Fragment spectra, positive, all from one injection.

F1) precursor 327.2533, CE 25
81.0706,43 C6H9+
89.0603,69
95.0861,72 C7H11+
127.1118,52 C8H15O+
141.8376,30
210.8743,38
291.2380,36
327.2538,100 precursor
Annotation?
Best ion formula, uncertain: C19H35O4+. Confidence 0.71. tR 313 s.
Ranked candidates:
1,2-dihydroxyheptadec-16-yn-4-yl acetate, C#CCCCCCCCCCCCC(CC(O)CO)OC(C)=O as [M+H]+: 0.11
bempedoic acid, CC(C)(CCCCCC(O)CCCCCC(C)(C)C(=O)O)C(=O)O as [M+H-H2O]+: 0.06
Avocadyne Acetate, C#CCCCCCCCCCCCC(O)CC(O)COC(C)=O as [M+H]+: 0.04
Avocadyne 2-acetate, C#CCCCCCCCCCCCC(O)CC(CO)OC(C)=O as [M+H]+: 0.04
other: 0.75

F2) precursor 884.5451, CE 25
198.7809,9
227.2005,37
326.1279,10
385.2731,100 C18H42O6P+
Best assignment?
Best ion formula, uncertain: C50H79NO10P+. tR 327 s.

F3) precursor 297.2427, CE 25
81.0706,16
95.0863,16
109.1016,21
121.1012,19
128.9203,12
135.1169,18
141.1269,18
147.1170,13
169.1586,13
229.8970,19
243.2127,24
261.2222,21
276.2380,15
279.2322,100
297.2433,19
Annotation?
The ion is C18H33O3+. tR 315 s.

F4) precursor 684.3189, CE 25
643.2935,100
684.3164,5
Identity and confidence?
Ranked ion formulas (unconfirmed): C28H50N3O16+ 0.55. Top candidate: [M+H]+ of C28H49N3O16. tR 283 s.

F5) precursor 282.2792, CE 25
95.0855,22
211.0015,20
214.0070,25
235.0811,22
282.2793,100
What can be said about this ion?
The ion is C18H36NO+. tR 274 s.

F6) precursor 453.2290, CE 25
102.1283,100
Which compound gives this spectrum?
By mass alone: 102.1283 C6H16N+. Ranked ion formulas (unconfirmed): C28H29N4O2+ 0.22. tR 298 s.

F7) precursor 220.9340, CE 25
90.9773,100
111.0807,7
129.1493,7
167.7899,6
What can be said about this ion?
Reads as inorganic or metal-containing ion. Confidence 0.65. tR 288 s.

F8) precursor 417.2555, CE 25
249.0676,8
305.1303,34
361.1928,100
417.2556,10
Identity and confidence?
Ion C25H38O3P+, likely [M+H]+ of C25H37O3P; structure open. tR 299 s.

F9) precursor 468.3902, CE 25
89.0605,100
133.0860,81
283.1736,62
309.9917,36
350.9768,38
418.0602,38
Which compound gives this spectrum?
Best ion formula, uncertain: C24H54NO7+. The call may need more than this one scan. Confidence 0.83. tR 325 s.
Ranked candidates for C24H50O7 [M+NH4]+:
CCCCCCCCCCOCC(C)OCC(C)OCCOCCOCCOCCO (in silico): 0.11
other: 0.89

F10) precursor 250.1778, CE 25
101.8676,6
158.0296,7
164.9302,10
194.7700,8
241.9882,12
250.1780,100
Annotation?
The ion is C13H25NNaO2+. Another ion of the same compound would help confirm this. tR 315 s.

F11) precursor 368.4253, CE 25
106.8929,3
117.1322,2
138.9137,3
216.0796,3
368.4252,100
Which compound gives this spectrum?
Best ion formula, uncertain: C25H54N+. tR 302 s.

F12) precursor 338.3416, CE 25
81.0708,8 C6H9+
83.0862,21 C6H11+
88.1127,76 C5H14N+
95.0861,19 C7H11+
97.1018,15 C7H13+
100.0761,8 C5H10NO+
109.1018,13 C8H13+
111.1176,14 C8H15+
114.0916,14 C6H12NO+
121.1016,9 C9H13+
128.1082,6 C7H14NO+
135.1169,13 C10H15+
139.1123,9 C9H15O+
303.3054,18 C22H39+
321.3145,23
338.3420,100 precursor
Identity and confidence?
Likely the lipid FA 22:1 amide (C22H43NO, [M+H]+). Confidence 0.83. tR 297 s.

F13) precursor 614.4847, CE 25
89.0602,100 C4H9O2+
133.0861,97 C6H13O3+
324.6772,38
Annotation?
[M+NH4]+ of C31H64O10; a weak lead is CCCCCCCCCCCCCOCCOCCOCCOCCOCCOCCOCCOCCOCCO or something close to it. Confidence 0.51. tR 311 s.
Ranked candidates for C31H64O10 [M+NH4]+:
CCCCCCCCCCCCCOCCOCCOCCOCCOCCOCCOCCOCCOCCO: 0.35
other: 0.65

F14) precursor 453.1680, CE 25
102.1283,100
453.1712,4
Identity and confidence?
Best ion formula, uncertain: C24H30KO6+. Another ion of the same compound would help confirm this. Much of the strong signal is not assigned to this ion. The spectrum may be mixed. tR 310 s.

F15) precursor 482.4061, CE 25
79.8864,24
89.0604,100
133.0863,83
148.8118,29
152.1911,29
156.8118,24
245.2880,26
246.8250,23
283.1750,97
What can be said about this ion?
The ion is C25H56NO7+. A better scan would help confirm this. tR 309 s.

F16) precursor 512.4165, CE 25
89.0604,55 C4H9O2+
123.1612,30
133.0865,100 C6H13O3+
197.8490,37
398.8836,35
Which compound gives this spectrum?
[M+NH4]+ of C26H54O8; a weak lead is Dodecylheptaglycol, CCCCCCCCCCCCOCCOCCOCCOCCOCCOCCOCCO or something close to it. Confidence 0.51. tR 311 s.
Ranked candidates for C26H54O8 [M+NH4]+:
Dodecylheptaglycol, CCCCCCCCCCCCOCCOCCOCCOCCOCCOCCOCCO: 0.42
CCCCCCOCCOCCOCCOCCOCCOCCOCCOCCCCCC: 0.09
CCCCCCCOCCOCCOCCOCCOCCOCCOCCOCCCCC: 0.07
other: 0.42

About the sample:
Organism or sample type: Homo sapiens
Instrument: Thermo Q Exactive Orbitrap
Strain: RCC4
Material: renal cancer cells
Extract: methanol-chloroform lipid extraction
Method: positive ion mode
Genotype: STBD1 knockdown (shSTBD1)
Medium: DMEM with 10% fetal bovine serum
Project: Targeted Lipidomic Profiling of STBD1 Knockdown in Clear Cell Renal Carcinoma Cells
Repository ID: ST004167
